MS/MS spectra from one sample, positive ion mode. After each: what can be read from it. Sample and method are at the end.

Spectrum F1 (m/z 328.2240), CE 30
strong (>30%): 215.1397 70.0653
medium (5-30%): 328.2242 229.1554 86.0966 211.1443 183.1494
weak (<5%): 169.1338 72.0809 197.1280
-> Tentatively CCC(C)C(NC(=O)C1CCCN1C(=O)C(N)C(C)C)C(=O)O or a related isomer (C16H29N3O4, [M+H]+). Retention time: 413 s.
Structure candidates for C16H29N3O4 [M+H]+, most likely first: 28% Ile-Pro-Val, CCC(C)C(N)C(=O)N1CCCC1C(=O)NC(C(=O)O)C(C)C; 10% Leu-Pro-Val, CC(C)CC(N)C(=O)N1CCCC1C(=O)NC(C(=O)O)C(C)C; 3% CCC(C)C(NC(=O)C1CCCN1C(=O)C(N)C(C)C)C(=O)O; 59% something else
Peak formulas, by exact mass: 70.0653 C4H8N+; 86.0966 C5H12N+; 183.1494 C10H19N2O+; 211.1443 C11H19N2O2+; 215.1397 C10H19N2O3+; 229.1554 C11H21N2O3+ (C5H9NO lost); 328.2242 precursor

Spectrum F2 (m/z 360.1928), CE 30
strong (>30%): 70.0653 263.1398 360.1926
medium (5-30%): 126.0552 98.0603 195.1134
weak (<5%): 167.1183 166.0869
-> Tentatively Pro-Pro-Phe, O=C(O)C(Cc1ccccc1)NC(=O)C1CCCN1C(=O)C1CCCN1 or a related isomer (C19H25N3O4, [M+H]+). Class: Polypeptides. Retention time: 413 s.
Structure candidates for C19H25N3O4 [M+H]+, most likely first: 56% Pro-Pro-Phe, O=C(O)C(Cc1ccccc1)NC(=O)C1CCCN1C(=O)C1CCCN1; 4% Pro-Phe-Pro, O=C(NC(Cc1ccccc1)C(=O)N1CCCC1C(=O)O)C1CCCN1; 40% something else
Peak formulas, by exact mass: 70.0653 C4H8N+; 98.0603 C5H8NO+; 126.0552 C6H8NO2+; 195.1134 C10H15N2O2+; 263.1398 C14H19N2O3+ (C5H7NO lost); 360.1926 precursor

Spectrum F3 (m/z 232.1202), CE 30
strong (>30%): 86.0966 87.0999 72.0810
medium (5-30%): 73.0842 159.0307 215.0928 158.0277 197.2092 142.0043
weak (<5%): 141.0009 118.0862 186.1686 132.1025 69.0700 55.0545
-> Mass differences fit NH3 to 215.0928. Fragments with one fitting formula: 86.0966 C5H12N+, 72.0810 C4H10N+. Commonly read as 86.0966 (leucine or isoleucine immonium), though other structures fit. Formula: undetermined. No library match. Retention time: 413 s.

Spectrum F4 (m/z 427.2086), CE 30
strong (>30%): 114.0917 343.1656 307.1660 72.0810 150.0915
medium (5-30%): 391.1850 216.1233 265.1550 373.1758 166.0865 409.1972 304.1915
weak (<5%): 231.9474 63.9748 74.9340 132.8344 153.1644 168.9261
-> C20H31N2O8+; most likely C20H30N2O8 as [M+H]+. No structure assigned. Class: Carboxylic acids and derivatives. A better scan would help confirm this. Retention time: 414 s.
Peak formulas, by exact mass: 72.0810 C4H10N+; 114.0917 C6H12NO+; 150.0915 C9H12NO+; 166.0865 C9H12NO2+; 216.1233 C10H18NO4+; 265.1550 C14H21N2O3+; 304.1915 C18H26NO3+; 307.1660 C16H23N2O4+; 343.1656 C19H23N2O4+ (CH8O4 lost); 373.1758 C20H25N2O5+ (3 H2O lost); 409.1972 C20H29N2O7+ (H2O lost)

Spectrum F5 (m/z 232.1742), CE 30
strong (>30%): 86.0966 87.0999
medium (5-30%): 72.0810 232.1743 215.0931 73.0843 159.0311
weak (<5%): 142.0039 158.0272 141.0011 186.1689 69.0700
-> Fragments with one fitting formula: 86.0966 C5H12N+, 72.0810 C4H10N+. Commonly read as 86.0966 (leucine or isoleucine immonium), though other structures fit. Formula: undetermined. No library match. The spectrum may be mixed. Retention time: 414 s.

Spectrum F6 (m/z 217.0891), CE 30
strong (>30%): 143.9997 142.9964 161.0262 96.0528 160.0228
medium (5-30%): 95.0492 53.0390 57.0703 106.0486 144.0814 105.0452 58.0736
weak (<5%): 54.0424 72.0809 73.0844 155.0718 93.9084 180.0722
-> Reads as magnesium adduct ion (MgC4H16N3O4Na+). Retention time: 414 s.

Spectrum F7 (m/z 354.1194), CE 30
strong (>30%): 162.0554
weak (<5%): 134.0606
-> Tentatively Nc1cc(C=CC(=O)OC2CC(O)(C(=O)O)CC(O)C2O)ccc1O or a related isomer (C16H19NO8, [M+H]+). Retention time: 415 s.
Structure candidates for C16H19NO8 [M+H]+, most likely first: 25% Nc1cc(C=CC(=O)OC2CC(O)(C(=O)O)CC(O)C2O)ccc1O; 12% Nc1ccc(C=CC(=O)OC2CC(O)(C(=O)O)CC(O)C2O)cc1O; 3% Nc1cc(C=CC(=O)OC2C(O)CC(O)(C(=O)O)CC2O)ccc1O; 60% something else
Peak formulas, by exact mass: 162.0554 C9H8NO2+

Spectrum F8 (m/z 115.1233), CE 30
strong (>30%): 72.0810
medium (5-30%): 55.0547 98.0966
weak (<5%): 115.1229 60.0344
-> C6H15N2+; most likely C6H14N2 as [M+H]+. No structure assigned. Retention time: 416 s.
Structure candidates for C6H14N2 [M+H]+, most likely first: 4% 2,4,5-trimethylimidazolidine, CC1NC(C)C(C)N1; 4% 2-methyl-1,3-diazepane, CC1NCCCCN1; 4% N'-ethenylbutane-1,4-diamine, C=CNCCCCN; 3% 2-(aziridin-1-yl)-2-methylpropan-1-amine, CC(C)(CN)N1CC1; 85% something else
Peak formulas, by exact mass: 55.0547 C4H7+ (C2H8N2 lost); 72.0810 C4H10N+ (C2H5N lost); 98.0966 C6H12N+ (NH3 lost); 115.1229 precursor

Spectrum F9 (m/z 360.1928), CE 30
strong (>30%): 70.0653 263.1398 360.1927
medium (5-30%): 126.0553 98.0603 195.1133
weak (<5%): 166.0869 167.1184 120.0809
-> Tentatively Pro-Pro-Phe, O=C(O)C(Cc1ccccc1)NC(=O)C1CCCN1C(=O)C1CCCN1 or a related isomer (C19H25N3O4, [M+H]+). Class: Polypeptides. Retention time: 416 s.
Structure candidates for C19H25N3O4 [M+H]+, most likely first: 57% Pro-Pro-Phe, O=C(O)C(Cc1ccccc1)NC(=O)C1CCCN1C(=O)C1CCCN1; 4% Pro-Phe-Pro, O=C(NC(Cc1ccccc1)C(=O)N1CCCC1C(=O)O)C1CCCN1; 39% something else
Peak formulas, by exact mass: 70.0653 C4H8N+; 98.0603 C5H8NO+; 126.0553 C6H8NO2+; 195.1133 C10H15N2O2+; 263.1398 C14H19N2O3+ (C5H7NO lost); 360.1927 precursor

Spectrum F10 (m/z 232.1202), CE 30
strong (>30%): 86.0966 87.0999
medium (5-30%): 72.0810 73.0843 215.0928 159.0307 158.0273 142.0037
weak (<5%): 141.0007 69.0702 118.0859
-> Mass differences fit NH3 to 215.0928. Fragments with one fitting formula: 86.0966 C5H12N+, 72.0810 C4H10N+. Commonly read as 86.0966 (leucine or isoleucine immonium), though other structures fit. Formula: undetermined. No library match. Retention time: 417 s.

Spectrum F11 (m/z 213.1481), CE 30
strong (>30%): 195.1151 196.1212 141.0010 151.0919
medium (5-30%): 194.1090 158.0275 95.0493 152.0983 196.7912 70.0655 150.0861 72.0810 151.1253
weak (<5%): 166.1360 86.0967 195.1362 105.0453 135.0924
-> Fragments with one fitting formula: 95.0493 C6H7O+. Formula: undetermined. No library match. Retention time: 422 s.

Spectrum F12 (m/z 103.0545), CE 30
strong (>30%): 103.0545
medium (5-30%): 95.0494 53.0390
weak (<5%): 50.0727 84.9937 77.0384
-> The ion is C8H7+. A better scan would help confirm this. Retention time: 423 s.

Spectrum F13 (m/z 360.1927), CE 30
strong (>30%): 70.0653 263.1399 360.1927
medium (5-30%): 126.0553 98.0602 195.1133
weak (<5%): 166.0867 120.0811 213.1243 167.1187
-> Tentatively Pro-Pro-Phe, O=C(O)C(Cc1ccccc1)NC(=O)C1CCCN1C(=O)C1CCCN1 or a related isomer (C19H25N3O4, [M+H]+). Class: Polypeptides. Retention time: 423 s.
Structure candidates for C19H25N3O4 [M+H]+, most likely first: 57% Pro-Pro-Phe, O=C(O)C(Cc1ccccc1)NC(=O)C1CCCN1C(=O)C1CCCN1; 4% Pro-Phe-Pro, O=C(NC(Cc1ccccc1)C(=O)N1CCCC1C(=O)O)C1CCCN1; 39% something else
Peak formulas, by exact mass: 70.0653 C4H8N+; 98.0602 C5H8NO+; 126.0553 C6H8NO2+; 195.1133 C10H15N2O2+; 263.1399 C14H19N2O3+ (C5H7NO lost); 360.1927 precursor

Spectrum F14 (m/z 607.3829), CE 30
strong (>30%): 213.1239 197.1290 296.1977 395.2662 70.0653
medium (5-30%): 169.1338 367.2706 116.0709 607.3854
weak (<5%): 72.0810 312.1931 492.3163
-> Tentatively CC(C)C(NC(=O)C1CCCN1)C(=O)NC(C(=O)NC(C(=O)N1CCCC1C(=O)N1CCCC1C(=O)O)C(C)C)C(C)C or a related isomer (C30H50N6O7, [M+H]+). Class: Polypeptides. Retention time: 424 s.
Structure candidates for C30H50N6O7 [M+H]+, most likely first: 63% CC(C)C(NC(=O)C1CCCN1)C(=O)NC(C(=O)NC(C(=O)N1CCCC1C(=O)N1CCCC1C(=O)O)C(C)C)C(C)C; 4% CC(C)C(N)C(=O)N1CCCC1C(=O)NC(C(=O)NC(C(=O)N1CCCC1C(=O)N1CCCC1C(=O)O)C(C)C)C(C)C (in silico); 33% something else
Peak formulas, by exact mass: 70.0653 C4H8N+; 72.0810 C4H10N+; 116.0709 C5H10NO2+; 169.1338 C9H17N2O+; 197.1290 C10H17N2O2+; 213.1239 C10H17N2O3+; 296.1977 C15H26N3O3+; 395.2662 C20H35N4O4+; 607.3854 precursor

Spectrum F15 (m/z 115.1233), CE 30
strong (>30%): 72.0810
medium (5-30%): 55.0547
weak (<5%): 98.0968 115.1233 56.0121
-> C6H15N2+; most likely C6H14N2 as [M+H]+. No structure assigned. Retention time: 424 s.
Structure candidates for C6H14N2 [M+H]+, most likely first: 4% 2,4,5-trimethylimidazolidine, CC1NC(C)C(C)N1; 4% 2-methyl-1,3-diazepane, CC1NCCCCN1; 4% N'-ethenylbutane-1,4-diamine, C=CNCCCCN; 3% 2-(aziridin-1-yl)-2-methylpropan-1-amine, CC(C)(CN)N1CC1; 85% something else
Peak formulas, by exact mass: 55.0547 C4H7+ (C2H8N2 lost); 72.0810 C4H10N+ (C2H5N lost); 98.0968 C6H12N+ (NH3 lost); 115.1233 precursor

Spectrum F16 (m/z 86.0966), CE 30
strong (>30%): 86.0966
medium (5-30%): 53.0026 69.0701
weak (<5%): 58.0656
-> The ion is C5H12N+. May be an in-source fragment. Retention time: 426 s.

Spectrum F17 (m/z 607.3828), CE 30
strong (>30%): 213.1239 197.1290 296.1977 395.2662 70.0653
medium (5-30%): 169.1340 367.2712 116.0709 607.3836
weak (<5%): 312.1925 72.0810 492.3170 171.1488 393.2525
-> Tentatively CC(C)C(NC(=O)C1CCCN1)C(=O)NC(C(=O)NC(C(=O)N1CCCC1C(=O)N1CCCC1C(=O)O)C(C)C)C(C)C or a related isomer (C30H50N6O7, [M+H]+). Class: Polypeptides. Retention time: 427 s.
Structure candidates for C30H50N6O7 [M+H]+, most likely first: 62% CC(C)C(NC(=O)C1CCCN1)C(=O)NC(C(=O)NC(C(=O)N1CCCC1C(=O)N1CCCC1C(=O)O)C(C)C)C(C)C; 38% something else
Peak formulas, by exact mass: 70.0653 C4H8N+; 72.0810 C4H10N+; 116.0709 C5H10NO2+; 169.1340 C9H17N2O+; 197.1290 C10H17N2O2+; 213.1239 C10H17N2O3+; 296.1977 C15H26N3O3+; 312.1925 C15H26N3O4+; 367.2712 C19H35N4O3+; 395.2662 C20H35N4O4+; 607.3836 precursor

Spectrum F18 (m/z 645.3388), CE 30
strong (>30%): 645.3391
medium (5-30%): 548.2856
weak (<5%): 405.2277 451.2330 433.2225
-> Tentatively CC(C)C(NC(=O)C1CCCN1)C(=O)NC(C(=O)NC(C(=O)N1CCCC1C(=O)N1CCCC1C(=O)O)C(C)C)C(C)C or a related isomer (C30H50N6O7, [M+K]+). Class: Polypeptides. Another ion of the same compound would help confirm this. Retention time: 427 s.
Peak formulas, by exact mass: 451.2330 C20H36KN4O5+; 548.2856 C25H43KN5O6+ (C5H7NO lost); 645.3391 precursor

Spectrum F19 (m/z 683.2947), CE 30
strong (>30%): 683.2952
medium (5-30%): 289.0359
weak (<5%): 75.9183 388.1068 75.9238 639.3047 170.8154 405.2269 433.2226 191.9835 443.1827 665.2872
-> Formula: undetermined. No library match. Retention time: 427 s.

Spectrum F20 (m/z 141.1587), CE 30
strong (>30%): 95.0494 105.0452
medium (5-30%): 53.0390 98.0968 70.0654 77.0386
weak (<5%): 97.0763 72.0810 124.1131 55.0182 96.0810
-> Formula: undetermined. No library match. The spectrum may be mixed. Retention time: 428 s.

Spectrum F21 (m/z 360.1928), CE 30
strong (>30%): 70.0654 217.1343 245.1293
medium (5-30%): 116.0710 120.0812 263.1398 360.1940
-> Likely Pro-Phe-Pro, O=C(NC(Cc1ccccc1)C(=O)N1CCCC1C(=O)O)C1CCCN1 or a close isomer (C19H25N3O4, [M+H]+). Class: Polypeptides. Retention time: 431 s.
Structure candidates for C19H25N3O4 [M+H]+, most likely first: 75% Pro-Phe-Pro, O=C(NC(Cc1ccccc1)C(=O)N1CCCC1C(=O)O)C1CCCN1; 5% Phe-Pro-Pro, NC(Cc1ccccc1)C(=O)N1CCCC1C(=O)N1CCCC1C(=O)O; 20% something else
Peak formulas, by exact mass: 70.0654 C4H8N+; 116.0710 C5H10NO2+; 120.0812 C8H10N+; 217.1343 C13H17N2O+; 245.1293 C14H17N2O2+; 263.1398 C14H19N2O3+ (C5H7NO lost); 360.1940 precursor

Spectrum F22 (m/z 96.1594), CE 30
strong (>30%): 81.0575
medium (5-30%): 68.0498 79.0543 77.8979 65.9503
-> Formula: undetermined. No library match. Retention time: 431 s.

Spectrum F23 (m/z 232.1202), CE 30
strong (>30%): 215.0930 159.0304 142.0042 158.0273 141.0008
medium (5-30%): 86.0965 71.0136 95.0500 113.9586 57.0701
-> Mass differences fit NH3 to 215.0930. Fragments with one fitting formula: 86.0965 C5H12N+, 57.0701 C4H9+. Commonly read as 86.0965 (leucine or isoleucine immonium), though other structures fit. Formula: undetermined. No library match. Retention time: 432 s.

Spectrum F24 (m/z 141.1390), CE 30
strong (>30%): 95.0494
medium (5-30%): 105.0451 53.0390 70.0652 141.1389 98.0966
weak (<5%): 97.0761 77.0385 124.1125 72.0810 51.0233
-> C8H17N2+; most likely C8H16N2 as [M+H]+. No structure assigned. Much of the strong signal is not assigned to this ion. The spectrum may be mixed. Retention time: 433 s.

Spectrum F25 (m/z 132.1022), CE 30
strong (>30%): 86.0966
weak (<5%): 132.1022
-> C6H14NO2+; most likely C6H13NO2 as [M+H]+. No structure assigned. Class: Carboxylic acids and derivatives. Retention time: 433 s.
Structure candidates for C6H13NO2 [M+H]+, most likely first: 27% Leucine, CC(C)CC(N)C(=O)O; 5% Isoleucine, CCC(C)C(N)C(=O)O; 68% something else
Peak formulas, by exact mass: 86.0966 C5H12N+ (CH2O2 lost); 132.1022 precursor

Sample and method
Organism: Homo sapiens
Mass spectrometer: Thermo Q Exactive Plus Orbitrap
Method: HILIC, positive mode
Material: jejunum lumen supernatant
Time: time point 11
Sample: factor: Time point 11
Project: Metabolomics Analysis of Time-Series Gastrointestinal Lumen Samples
